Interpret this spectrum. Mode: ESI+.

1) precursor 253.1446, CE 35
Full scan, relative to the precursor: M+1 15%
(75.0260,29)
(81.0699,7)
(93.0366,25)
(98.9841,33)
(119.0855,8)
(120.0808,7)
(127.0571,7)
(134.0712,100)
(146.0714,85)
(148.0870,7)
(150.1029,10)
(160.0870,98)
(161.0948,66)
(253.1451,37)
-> By mass alone: 160.0870 C9H10N3+, 150.1029 C8H12N3+, 146.0714 C8H8N3+, 134.0712 C7H8N3+, 119.0855 C9H11+. Tentative formulas, best first: C15H17N4+ (score 0.75, explains 68%). Top candidate: [M+H]+ of C15H16N4. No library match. RT = 6.1 min

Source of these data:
Sample origin: Homo sapiens
MS platform: Thermo Orbitrap Fusion Lumos Tribrid
Material: pre-infusion CD19 CAR-T cells
Method: reversed-phase positive mode
Clinical group: leukemia
Sample: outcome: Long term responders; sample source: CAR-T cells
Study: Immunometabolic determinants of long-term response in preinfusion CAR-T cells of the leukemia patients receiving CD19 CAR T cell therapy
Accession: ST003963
